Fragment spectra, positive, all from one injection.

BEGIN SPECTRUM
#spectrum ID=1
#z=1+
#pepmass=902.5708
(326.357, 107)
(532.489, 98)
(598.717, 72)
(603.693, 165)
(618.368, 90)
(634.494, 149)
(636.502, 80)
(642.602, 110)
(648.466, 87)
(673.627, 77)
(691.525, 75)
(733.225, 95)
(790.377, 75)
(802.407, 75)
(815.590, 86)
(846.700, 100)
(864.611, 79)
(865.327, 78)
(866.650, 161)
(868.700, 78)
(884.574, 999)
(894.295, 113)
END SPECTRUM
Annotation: Tentative composition C47H85NO13P+. Another ion of the same compound would help confirm this. Some main peaks are unassigned, so the spectrum may be mixed. Retention time: 25.1 min.

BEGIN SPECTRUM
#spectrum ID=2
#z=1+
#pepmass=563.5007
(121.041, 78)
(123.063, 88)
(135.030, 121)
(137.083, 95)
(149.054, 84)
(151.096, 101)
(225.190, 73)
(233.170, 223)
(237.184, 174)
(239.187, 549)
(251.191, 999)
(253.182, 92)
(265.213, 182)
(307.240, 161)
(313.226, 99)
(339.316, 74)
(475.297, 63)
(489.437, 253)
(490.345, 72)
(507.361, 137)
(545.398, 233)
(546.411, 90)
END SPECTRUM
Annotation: The ion is C36H67O4+. A better scan would help confirm this. Retention time: 25.1 min.

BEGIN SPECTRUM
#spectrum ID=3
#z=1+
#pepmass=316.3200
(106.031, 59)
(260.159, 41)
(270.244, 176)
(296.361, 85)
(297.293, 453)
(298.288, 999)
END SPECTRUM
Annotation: Tentative composition C19H42NO2+. A better scan would help confirm this. Retention time: 25.3 min.

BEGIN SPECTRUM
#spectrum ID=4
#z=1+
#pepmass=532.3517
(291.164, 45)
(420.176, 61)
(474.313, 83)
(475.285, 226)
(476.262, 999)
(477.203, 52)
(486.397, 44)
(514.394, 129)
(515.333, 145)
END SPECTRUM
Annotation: Tentative composition C31H51NO4P+. Another ion of the same compound would help confirm this. Some main peaks are unassigned, so the spectrum may be mixed. Retention time: 25.3 min.

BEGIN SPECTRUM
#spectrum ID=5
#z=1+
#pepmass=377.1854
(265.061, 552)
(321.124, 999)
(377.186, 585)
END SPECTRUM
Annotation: Tentative composition C21H30O4P+. Retention time: 25.3 min.
Annotated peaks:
  m/z 265.061 C13H14O4P+
  m/z 321.124 C17H22O4P+ (loss of C4H8)
  m/z 377.186 precursor
Ranked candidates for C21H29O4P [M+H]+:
  0.21 bis(4-tert-butylphenyl) methyl phosphate, COP(=O)(Oc1ccc(C(C)(C)C)cc1)Oc1ccc(C(C)(C)C)cc1
  0.04 bis(2-tert-butylphenyl) methyl phosphate, COP(=O)(Oc1ccccc1C(C)(C)C)Oc1ccccc1C(C)(C)C
  0.75 other

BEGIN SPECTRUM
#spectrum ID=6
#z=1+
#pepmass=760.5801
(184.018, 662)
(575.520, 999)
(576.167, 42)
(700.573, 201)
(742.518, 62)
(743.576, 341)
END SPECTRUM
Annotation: Tentative composition C42H83NO8P+. Retention time: 25.3 min.

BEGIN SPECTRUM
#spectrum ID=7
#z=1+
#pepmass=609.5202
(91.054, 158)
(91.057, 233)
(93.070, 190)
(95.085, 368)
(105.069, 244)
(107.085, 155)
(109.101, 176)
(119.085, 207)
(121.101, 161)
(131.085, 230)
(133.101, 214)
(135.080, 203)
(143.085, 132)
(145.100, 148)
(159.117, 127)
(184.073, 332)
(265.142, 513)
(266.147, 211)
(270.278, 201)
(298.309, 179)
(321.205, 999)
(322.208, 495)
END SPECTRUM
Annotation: Fragments with one fitting formula: 145.100 C11H13+, 143.085 C11H11+, 135.080 C9H11O+, 133.101 C10H13+, 131.085 C10H11+, 121.101 C9H13+, 119.085 C9H11+, 109.101 C8H13+, 107.085 C8H11+, 105.069 C8H9+, 95.085 C7H11+, 93.070 C7H9+, 91.054 C7H7+. Formula: undetermined. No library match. Retention time: 25.4 min.

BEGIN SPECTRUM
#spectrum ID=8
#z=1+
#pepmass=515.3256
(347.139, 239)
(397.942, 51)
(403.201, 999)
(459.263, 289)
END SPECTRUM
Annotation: Ion C31H48O4P+, likely [M+H]+ of C31H47O4P; structure open. Retention time: 25.4 min.
Annotated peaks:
  m/z 347.139 C19H24O4P+
  m/z 403.201 C23H32O4P+
  m/z 459.263 C27H40O4P+ (loss of C4H8)

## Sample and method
Species: Homo sapiens
Acquired on: LTQ Orbitrap Velos
Preparation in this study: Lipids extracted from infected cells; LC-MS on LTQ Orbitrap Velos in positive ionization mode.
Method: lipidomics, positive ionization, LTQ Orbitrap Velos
Treatment: mock infection
Strain: 2B4
Time: 48 h post-infection
Dose: MOI 5
Material: cells
Title: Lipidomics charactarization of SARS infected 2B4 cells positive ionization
